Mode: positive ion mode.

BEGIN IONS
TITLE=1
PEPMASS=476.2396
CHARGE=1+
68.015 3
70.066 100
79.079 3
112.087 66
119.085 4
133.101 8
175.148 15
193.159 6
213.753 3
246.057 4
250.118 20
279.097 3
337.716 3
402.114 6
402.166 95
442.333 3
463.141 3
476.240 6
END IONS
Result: Low-mass fragments fit 133.101 C10H13+, 112.087 C5H10N3+, 70.066 C4H8N+. Commonly read as 70.066 (proline immonium), though other structures fit. No confident formula. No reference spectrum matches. tR 315 s.

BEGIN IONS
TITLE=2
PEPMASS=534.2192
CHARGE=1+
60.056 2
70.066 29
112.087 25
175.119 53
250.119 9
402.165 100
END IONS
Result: Low-mass fragments fit 112.087 C5H10N3+, 70.066 C4H8N+. Commonly read as 70.066 (proline immonium), though other structures fit. Ranked ion formulas (unconfirmed): C24H32N5O9+ (score 0.10, explains 73%). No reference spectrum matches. tR 138 s.

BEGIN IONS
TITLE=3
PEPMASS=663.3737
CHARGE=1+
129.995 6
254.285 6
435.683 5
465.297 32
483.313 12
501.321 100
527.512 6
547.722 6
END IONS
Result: Likely formula C36H54O11 ([M+H]+, ion C36H55O11+). tR 315 s.
Fragment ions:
  501.321 C30H45O6+
Chance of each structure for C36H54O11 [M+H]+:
  PicfeltarraeninX, CC(C)C1=CC(=O)C(C)(C2C(O)CC3(C)C4CC=C5C(CC(OC6OC(CO)C(O)C(O)C6O)C(O)C5(C)C)C4(C)C(=O)CC23C)O1, p=42%
  something else, p=58%

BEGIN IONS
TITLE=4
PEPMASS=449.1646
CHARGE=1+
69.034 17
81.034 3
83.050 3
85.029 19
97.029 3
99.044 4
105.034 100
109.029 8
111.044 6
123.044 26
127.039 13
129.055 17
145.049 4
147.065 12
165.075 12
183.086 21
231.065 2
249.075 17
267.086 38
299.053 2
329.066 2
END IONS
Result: [M+H]+ of C19H28O12; a weak lead is O=C(OCC1OC(OCC(O)C(O)C(O)C(O)CO)C(O)C(O)C1O)c1ccccc1 or something close to it. tR 225 s.
Fragment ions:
  69.034 C4H5O+
  85.029 C4H5O2+
  105.034 C7H5O+
  109.029 C6H5O2+
  111.044 C6H7O2+
  123.044 C7H7O2+
  127.039 C6H7O3+
  129.055 C6H9O3+
  145.049 C6H9O4+
  147.065 C6H11O4+
  165.075 C6H13O5+
  183.086 C6H15O6+
  267.086 C13H15O6+
Chance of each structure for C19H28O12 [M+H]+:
  O=C(OCC1OC(OCC(O)C(O)C(O)C(O)CO)C(O)C(O)C1O)c1ccccc1, p=38%
  O=C(OCC1OC(OC(C(O)CO)C(O)C(O)CO)C(O)C(O)C1O)c1ccccc1 (in silico), p=3%
  something else, p=59%

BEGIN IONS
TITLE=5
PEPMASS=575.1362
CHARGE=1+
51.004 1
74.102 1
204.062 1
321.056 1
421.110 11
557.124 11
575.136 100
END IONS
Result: Tentative composition C25H28NaO14+. tR 295 s.

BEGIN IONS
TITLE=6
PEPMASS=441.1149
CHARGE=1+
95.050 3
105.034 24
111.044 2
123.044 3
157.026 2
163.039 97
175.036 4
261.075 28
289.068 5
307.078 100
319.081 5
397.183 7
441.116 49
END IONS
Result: Tentative composition C21H22NaO9+. A better scan would help confirm this. tR 336 s.
Fragment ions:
  105.034 C7H5O+
  163.039 C9H7O3+
  175.036 C8H8NaO3+
  261.075 C14H13O5+
  289.068 C13H14NaO6+
  307.078 C13H16NaO7+
  319.081 C16H15O7+
  441.116 C21H22NaO9+ (precursor)

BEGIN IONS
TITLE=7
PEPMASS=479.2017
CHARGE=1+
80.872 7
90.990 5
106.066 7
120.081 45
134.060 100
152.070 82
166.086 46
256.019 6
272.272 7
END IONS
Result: Ranked ion formulas (unconfirmed): C23H31N2O9+ (score 0.77, explains 83%). If right, neutral C23H30N2O9, [M+H]+. If C23H31N2O9+: peaks explained: 166.086 C9H12NO2+, 152.070 C8H10NO2+, 134.060 C8H8NO+, 120.081 C8H10N+, 106.066 C7H8N+. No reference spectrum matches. tR 122 s.

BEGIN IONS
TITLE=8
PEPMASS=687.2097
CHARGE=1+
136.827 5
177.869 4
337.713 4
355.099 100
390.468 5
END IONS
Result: Ranked ion formulas (unconfirmed): C28H40NaO18+ (score 0.38, explains 54%). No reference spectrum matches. tR 165 s.

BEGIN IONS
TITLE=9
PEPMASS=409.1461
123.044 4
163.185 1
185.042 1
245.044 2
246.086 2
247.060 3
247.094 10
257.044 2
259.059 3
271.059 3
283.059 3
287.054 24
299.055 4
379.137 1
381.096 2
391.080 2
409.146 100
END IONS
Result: Tentative composition C18H26NaO9+. tR 251 s.

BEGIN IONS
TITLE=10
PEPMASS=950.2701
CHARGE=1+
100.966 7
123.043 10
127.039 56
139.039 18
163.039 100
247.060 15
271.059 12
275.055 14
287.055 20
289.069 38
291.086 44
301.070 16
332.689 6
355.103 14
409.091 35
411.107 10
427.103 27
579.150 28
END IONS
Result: Tentative composition C46H48NO21+. tR 208 s.
Fragment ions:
  123.043 C7H7O2+
  127.039 C6H7O3+
  139.039 C7H7O3+
  163.039 C9H7O3+
  247.060 C13H11O5+
  275.055 C14H11O6+
  287.055 C15H11O6+
  291.086 C15H15O6+
  301.070 C16H13O6+
  355.103 C16H19O9+
  409.091 C22H17O8+
  411.107 C22H19O8+
  427.103 C22H19O9+
  579.150 C30H27O12+

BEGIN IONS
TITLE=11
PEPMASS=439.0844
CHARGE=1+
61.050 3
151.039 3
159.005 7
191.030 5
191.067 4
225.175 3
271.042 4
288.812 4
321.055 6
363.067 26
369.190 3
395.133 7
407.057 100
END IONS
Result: Likely formula C17H20O12 ([M+Na]+, ion C17H20NaO12+). A better scan would help confirm this. tR 287 s.
Fragment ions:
  159.005 C7H4NaO3+
  191.067 C9H12NaO3+
  407.057 C16H16NaO11+ (CH4O lost)

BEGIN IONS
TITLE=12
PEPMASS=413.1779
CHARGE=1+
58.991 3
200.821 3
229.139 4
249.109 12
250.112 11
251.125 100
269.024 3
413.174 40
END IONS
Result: Tentative composition C18H30NaO9+. tR 302 s.
Fragment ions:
  249.109 C12H18NaO4+
  251.125 C12H20NaO4+
  413.174 C18H30NaO9+ (precursor)

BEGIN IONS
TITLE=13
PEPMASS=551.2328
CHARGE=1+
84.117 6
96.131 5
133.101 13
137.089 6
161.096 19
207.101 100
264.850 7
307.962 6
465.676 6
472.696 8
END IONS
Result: Tentative composition C24H39O14+. Another ion of the same compound would help confirm this. tR 279 s.
Fragment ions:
  133.101 C10H13+
  161.096 C11H13O+
  207.101 C12H15O3+

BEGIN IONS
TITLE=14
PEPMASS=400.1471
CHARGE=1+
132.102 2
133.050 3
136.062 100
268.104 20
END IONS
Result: [M+H]+ of C15H21N5O8; a weak lead is Nc1ncnc2c1ncn2C1OC(COC2OC(CO)C(O)C2O)C(O)C1O or something close to it. Class: Purine nucleosides. tR 138 s.
Fragment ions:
  136.062 C5H6N5+
  268.104 C10H14N5O4+
Chance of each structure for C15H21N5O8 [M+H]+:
  Nc1ncnc2c1ncn2C1OC(COC2OC(CO)C(O)C2O)C(O)C1O, p=34%
  Nc1ncnc2c1ncn2C1OC(CO)C(OC2OC(CO)C(O)C2O)C1O, p=18%
  Nc1ncnc2c1ncn2C1OC(CO)C(O)C1OC1OC(CO)C(O)C1O, p=11%
  Nc1ncnc2c1ncn2C1OC(COC2OCC(O)C(O)C2O)C(O)C1O, p=4%
  OCC1OC(Nc2ncnc3c2ncn3C2OC(CO)C(O)C2O)C(O)C1O, p=4%
  something else, p=29%

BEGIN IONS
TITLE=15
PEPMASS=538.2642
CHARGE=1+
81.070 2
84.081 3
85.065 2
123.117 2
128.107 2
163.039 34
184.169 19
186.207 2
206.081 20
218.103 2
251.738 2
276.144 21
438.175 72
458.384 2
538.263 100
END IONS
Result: Ranked ion formulas (unconfirmed): C27H40NO10+ (score 0.87, explains 90%). If C27H40NO10+: assigned ions: 438.175 C21H28NO9+, 276.144 C12H22NO6+, 206.081 C11H12NO3+, 184.169 C11H22NO+, 163.039 C9H7O3+. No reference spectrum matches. tR 217 s.

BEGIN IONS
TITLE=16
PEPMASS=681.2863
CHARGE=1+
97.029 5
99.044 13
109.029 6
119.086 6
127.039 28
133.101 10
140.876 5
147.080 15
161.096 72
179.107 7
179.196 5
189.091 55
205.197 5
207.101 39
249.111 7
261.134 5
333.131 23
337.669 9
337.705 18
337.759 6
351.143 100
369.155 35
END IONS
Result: Low-mass fragments fit 133.101 C10H13+, 127.039 C6H7O3+, 119.086 C9H11+, 109.029 C6H5O2+, 99.044 C5H7O2+. Ranked ion formulas (unconfirmed): C35H46NaO12+ (score 0.13, explains 80%). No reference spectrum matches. tR 343 s.

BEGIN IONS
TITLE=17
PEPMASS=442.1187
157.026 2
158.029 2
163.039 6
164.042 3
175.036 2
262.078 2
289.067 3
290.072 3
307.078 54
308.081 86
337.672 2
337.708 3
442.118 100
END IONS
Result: Tentatively CSc1nc(C2C(=O)NC(C(C)O)C2=O)c2ncn(C3OC(CO)C(O)C3F)c2n1 (C17H20FN5O6S, [M+H]+). tR 334 s.
Fragment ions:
  163.039 C9H7O3+
  307.078 C14H14FN3O2S+•
  442.118 C17H21FN5O6S+ (precursor)
Chance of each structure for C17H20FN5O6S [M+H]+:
  CSc1nc(C2C(=O)NC(C(C)O)C2=O)c2ncn(C3OC(CO)C(O)C3F)c2n1, p=66%
  something else, p=34%

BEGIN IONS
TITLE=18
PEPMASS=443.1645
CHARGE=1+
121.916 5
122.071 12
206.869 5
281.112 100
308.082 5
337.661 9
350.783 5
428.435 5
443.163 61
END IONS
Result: Neutral losses: C6H10O5 to 281.112. Low-mass fragments fit 122.071 C6H8N3+. No confident formula. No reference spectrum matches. tR 138 s.

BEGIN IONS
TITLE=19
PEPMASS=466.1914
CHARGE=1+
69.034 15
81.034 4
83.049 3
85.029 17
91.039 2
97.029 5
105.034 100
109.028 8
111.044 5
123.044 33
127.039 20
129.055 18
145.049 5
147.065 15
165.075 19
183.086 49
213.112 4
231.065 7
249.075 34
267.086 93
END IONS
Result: [M+NH4]+ of C19H28O12; a weak lead is O=C(OCC1OC(OCC(O)C(O)C(O)C(O)CO)C(O)C(O)C1O)c1ccccc1 or something close to it. Class: Fatty Acyls. tR 226 s.
Fragment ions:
  69.034 C4H5O+
  81.034 C5H5O+
  85.029 C4H5O2+
  97.029 C5H5O2+
  105.034 C7H5O+
  109.028 C6H5O2+
  111.044 C6H7O2+
  123.044 C7H7O2+
  127.039 C6H7O3+
  129.055 C6H9O3+
  145.049 C6H9O4+
  147.065 C6H11O4+
  165.075 C6H13O5+
  183.086 C6H15O6+
  213.112 C11H17O4+
  231.065 C13H11O4+
  249.075 C13H13O5+
Chance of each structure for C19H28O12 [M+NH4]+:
  O=C(OCC1OC(OCC(O)C(O)C(O)C(O)CO)C(O)C(O)C1O)c1ccccc1, p=32%
  something else, p=68%

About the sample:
Species: Prunus africana
Acquired on: Orbitrap Fusion
Run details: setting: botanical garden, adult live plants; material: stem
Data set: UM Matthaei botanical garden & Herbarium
Keywords: Plant peptides
MassIVE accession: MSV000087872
